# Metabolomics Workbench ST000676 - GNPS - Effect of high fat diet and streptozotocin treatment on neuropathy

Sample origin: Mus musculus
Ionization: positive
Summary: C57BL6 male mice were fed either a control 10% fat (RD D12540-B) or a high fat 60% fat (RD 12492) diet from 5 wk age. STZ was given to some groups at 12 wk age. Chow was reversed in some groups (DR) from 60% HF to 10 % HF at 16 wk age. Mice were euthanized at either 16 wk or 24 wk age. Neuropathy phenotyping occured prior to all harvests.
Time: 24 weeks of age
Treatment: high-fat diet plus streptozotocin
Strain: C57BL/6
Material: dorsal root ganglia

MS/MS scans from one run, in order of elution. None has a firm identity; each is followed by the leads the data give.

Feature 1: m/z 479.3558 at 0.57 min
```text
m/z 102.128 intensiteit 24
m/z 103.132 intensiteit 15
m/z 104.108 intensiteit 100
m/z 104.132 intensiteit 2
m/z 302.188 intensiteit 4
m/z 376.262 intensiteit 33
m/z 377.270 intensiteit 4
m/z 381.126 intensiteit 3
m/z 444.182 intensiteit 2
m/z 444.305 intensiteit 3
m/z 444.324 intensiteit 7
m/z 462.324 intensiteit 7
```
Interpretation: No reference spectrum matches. No formula scored well. Fragments with one fitting formula: 104.108 C5H14NO+, 102.128 C6H16N+.

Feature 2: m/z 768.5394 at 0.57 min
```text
m/z 376.259 intensiteit 100 <C21H34N3O3+>
m/z 393.286 intensiteit 89 <C21H37N4O3+>
m/z 751.511 intensiteit 21 <C42H67N6O6+ (NH3 lost)>
m/z 768.537 intensiteit 25 <C42H70N7O6+ (precursor)>
```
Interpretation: Tentative composition C42H70N7O6+. Another ion of the same compound would help confirm this.

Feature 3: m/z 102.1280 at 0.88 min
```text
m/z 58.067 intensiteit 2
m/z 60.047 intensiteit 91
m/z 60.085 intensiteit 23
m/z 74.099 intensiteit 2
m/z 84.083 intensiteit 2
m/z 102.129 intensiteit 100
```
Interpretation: Tentative composition C6H16N+.

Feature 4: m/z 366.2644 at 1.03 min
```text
m/z 88.113 intensiteit 100 <C5H14N+>
m/z 279.097 intensiteit 8
m/z 331.259 intensiteit 3
m/z 366.264 intensiteit 44 <C21H36NO4+ (precursor)>
```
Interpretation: Tentative composition C21H36NO4+.

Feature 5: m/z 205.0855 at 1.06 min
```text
m/z 107.050 intensiteit 8 <C7H7O+ (C5H6O2 lost)>
m/z 121.031 intensiteit 19
m/z 121.096 intensiteit 2
m/z 124.081 intensiteit 2
m/z 135.072 intensiteit 6
m/z 135.083 intensiteit 11
m/z 146.061 intensiteit 3
m/z 149.023 intensiteit 100 <C8H5O3+ (piece *C(=O)c1ccccc1C(=O)O)>
m/z 163.148 intensiteit 4
m/z 187.119 intensiteit 4
m/z 188.071 intensiteit 4
m/z 188.091 intensiteit 4
```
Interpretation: Likely Monobutyl phthalate, CCCCOC(=O)c1ccccc1C(=O)O (C12H14O4, [M+H-H2O]+). Class: Benzene and substituted derivatives. This scan alone may not settle the call.
Structure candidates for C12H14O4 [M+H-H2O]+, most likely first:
  Monobutyl phthalate, CCCCOC(=O)c1ccccc1C(=O)O: 74%
  not listed: 26%

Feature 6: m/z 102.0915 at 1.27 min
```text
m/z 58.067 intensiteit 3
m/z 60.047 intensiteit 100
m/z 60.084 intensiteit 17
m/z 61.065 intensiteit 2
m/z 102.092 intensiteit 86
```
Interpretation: Tentative composition C5H12NO+.

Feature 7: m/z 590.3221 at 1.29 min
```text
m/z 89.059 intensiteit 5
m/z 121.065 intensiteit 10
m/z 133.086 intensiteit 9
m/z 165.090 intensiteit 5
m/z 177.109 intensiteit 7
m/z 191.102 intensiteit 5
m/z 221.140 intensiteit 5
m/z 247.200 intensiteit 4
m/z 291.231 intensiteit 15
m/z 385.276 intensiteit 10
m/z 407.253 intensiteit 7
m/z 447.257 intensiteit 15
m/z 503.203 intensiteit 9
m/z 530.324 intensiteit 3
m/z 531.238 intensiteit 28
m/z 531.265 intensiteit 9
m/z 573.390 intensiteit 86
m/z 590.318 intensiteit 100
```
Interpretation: Tentative composition C30H50NNaO7P+. This scan alone may not settle the call.

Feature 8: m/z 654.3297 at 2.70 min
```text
m/z 393.086 intensiteit 2
m/z 525.180 intensiteit 8 <C25H35O8P2+>
m/z 581.241 intensiteit 31 <C29H43O8P2+ (C4H11N lost)>
m/z 637.303 intensiteit 100 <C33H51O8P2+ (NH3 lost)>
m/z 654.331 intensiteit 24 <C33H54NO8P2+ (precursor)>
```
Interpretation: [M+NH4]+ of C33H50O8P2; best candidate, uncertain: CC(C)(C)c1ccc(OP2(=O)OCC3(CO2)COP(=O)(Oc2ccc(C(C)(C)C)cc2C(C)(C)C)OC3)c(C(C)(C)C)c1.
Structure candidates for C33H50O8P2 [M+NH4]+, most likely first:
  CC(C)(C)c1ccc(OP2(=O)OCC3(CO2)COP(=O)(Oc2ccc(C(C)(C)C)cc2C(C)(C)C)OC3)c(C(C)(C)C)c1: 63%
  not listed: 37%

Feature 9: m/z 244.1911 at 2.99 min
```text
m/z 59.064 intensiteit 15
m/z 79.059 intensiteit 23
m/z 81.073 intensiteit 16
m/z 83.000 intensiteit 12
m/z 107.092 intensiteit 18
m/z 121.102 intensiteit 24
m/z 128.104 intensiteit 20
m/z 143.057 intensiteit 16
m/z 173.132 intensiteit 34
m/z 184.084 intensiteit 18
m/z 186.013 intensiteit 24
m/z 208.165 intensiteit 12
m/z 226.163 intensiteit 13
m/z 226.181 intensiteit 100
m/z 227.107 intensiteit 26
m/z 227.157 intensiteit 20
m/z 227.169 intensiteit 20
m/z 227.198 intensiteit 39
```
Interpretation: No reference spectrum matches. No formula scored well. Neutral losses: H2O to 226.181.

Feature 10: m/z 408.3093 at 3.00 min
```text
m/z 71.088 intensiteit 3
m/z 81.019 intensiteit 2
m/z 113.132 intensiteit 4 <C8H17+>
m/z 149.023 intensiteit 100 <C8H5O3+>
m/z 167.033 intensiteit 16 <C8H7O4+>
m/z 178.117 intensiteit 3
m/z 221.174 intensiteit 20 <C11H25O4+>
m/z 248.159 intensiteit 2
m/z 250.177 intensiteit 26
m/z 261.146 intensiteit 4
m/z 266.174 intensiteit 10 <C15H24NO3+>
m/z 279.158 intensiteit 10 <C16H23O4+>
m/z 362.305 intensiteit 7 <C23H40NO2+ (CH2O2 lost)>
m/z 391.284 intensiteit 62 <C24H39O4+ (NH3 lost)>
m/z 406.295 intensiteit 7
m/z 408.307 intensiteit 38 <C24H42NO4+ (precursor)>
```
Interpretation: Likely formula C24H38O4 ([M+NH4]+, ion C24H42NO4+). Class: Benzene and substituted derivatives.
Structure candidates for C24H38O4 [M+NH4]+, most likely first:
  Bis(2-ethylhexyl) terephthalate, CCCCC(CC)COC(=O)c1ccc(C(=O)OCC(CC)CCCC)cc1: 30%
  bis(2-ethylhexyl) benzene-1,3-dicarboxylate, CCCCC(CC)COC(=O)c1cccc(C(=O)OCC(CC)CCCC)c1: 9%
  dioctyl benzene-1,4-dicarboxylate, CCCCCCCCOC(=O)c1ccc(C(=O)OCCCCCCCC)cc1: 6%
  bis(6-methylheptyl) benzene-1,3-dicarboxylate, CC(C)CCCCCOC(=O)c1cccc(C(=O)OCCCCCC(C)C)c1: 4%
  dioctyl benzene-1,3-dicarboxylate, CCCCCCCCOC(=O)c1cccc(C(=O)OCCCCCCCC)c1: 4%
  not listed: 47%

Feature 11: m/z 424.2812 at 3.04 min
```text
m/z 96.993 intensiteit 3
m/z 133.081 intensiteit 1
m/z 210.162 intensiteit 2
m/z 222.119 intensiteit 3
m/z 222.132 intensiteit 2
m/z 237.151 intensiteit 29 <C17H19N+•>
m/z 239.146 intensiteit 4
m/z 266.154 intensiteit 10 <C18H20NO+>
m/z 282.142 intensiteit 2
m/z 323.225 intensiteit 5 <C22H29NO+•>
m/z 381.394 intensiteit 2
m/z 389.342 intensiteit 3
m/z 406.374 intensiteit 3
m/z 407.278 intensiteit 2
m/z 407.333 intensiteit 8
m/z 422.260 intensiteit 5
m/z 422.278 intensiteit 4
m/z 424.285 intensiteit 100 <C27H38NO3+ (precursor)>
```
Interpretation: Tentative composition C27H38NO3+. This scan alone may not settle the call.

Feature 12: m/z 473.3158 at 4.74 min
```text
m/z 249.067 intensiteit 15 <C13H14O3P+>
m/z 305.130 intensiteit 24 <C17H22O3P+>
m/z 361.193 intensiteit 75 <C21H30O3P+>
m/z 417.255 intensiteit 53 <C25H38O3P+ (C4H8 lost)>
m/z 473.318 intensiteit 100 <C29H46O3P+ (precursor)>
```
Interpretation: Tentative composition C29H46O3P+. Class: Benzene and substituted derivatives.
Structure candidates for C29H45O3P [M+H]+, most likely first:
  CC(C)(C)c1ccc(OP(C)(=O)Oc2ccc(C(C)(C)C)cc2C(C)(C)C)c(C(C)(C)C)c1: 30%
  bis(2,4-ditert-butylphenyl) methyl phosphite, COP(Oc1ccc(C(C)(C)C)cc1C(C)(C)C)Oc1ccc(C(C)(C)C)cc1C(C)(C)C: 11%
  Cc1cc(C(C)(C)C)c(OP(O)Oc2ccc(C(C)(C)C)cc2C(C)(C)C)c(C(C)(C)C)c1: 4%
  Cc1cc(C(C)(C)C)cc(C(C)(C)C)c1OP(O)Oc1ccc(C(C)(C)C)cc1C(C)(C)C: 3%
  not listed: 52%

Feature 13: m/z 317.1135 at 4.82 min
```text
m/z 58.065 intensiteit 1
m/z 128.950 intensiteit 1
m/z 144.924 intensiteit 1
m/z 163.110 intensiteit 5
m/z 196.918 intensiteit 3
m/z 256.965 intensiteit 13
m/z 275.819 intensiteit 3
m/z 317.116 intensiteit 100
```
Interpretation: Tentative composition C16H22KO4+. Another ion of the same compound would help confirm this.

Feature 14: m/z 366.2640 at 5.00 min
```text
m/z 88.113 intensiteit 100 <C5H14N+>
m/z 279.095 intensiteit 4
m/z 284.295 intensiteit 2
m/z 284.331 intensiteit 9
m/z 366.264 intensiteit 30 <C21H36NO4+ (precursor)>
```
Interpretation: Tentative composition C21H36NO4+. This scan alone may not settle the call.

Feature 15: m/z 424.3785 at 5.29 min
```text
m/z 59.063 intensiteit 1
m/z 85.064 intensiteit 1 <C5H9O+>
m/z 113.058 intensiteit 1
m/z 239.159 intensiteit 1
m/z 282.314 intensiteit 16 <C19H40N+>
m/z 283.725 intensiteit 1
m/z 298.309 intensiteit 1 <C19H40NO+>
m/z 312.326 intensiteit 2 <C20H42NO+>
m/z 322.312 intensiteit 2 <C21H40NO+>
m/z 364.385 intensiteit 1
m/z 366.364 intensiteit 3
m/z 368.316 intensiteit 2 <C22H42NO3+ (C4H8 lost)>
m/z 382.354 intensiteit 2
m/z 382.379 intensiteit 3
m/z 406.377 intensiteit 2
m/z 407.342 intensiteit 3
m/z 407.390 intensiteit 4
m/z 424.380 intensiteit 100 <C26H50NO3+ (precursor)>
```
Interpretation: Tentative composition C26H50NO3+.
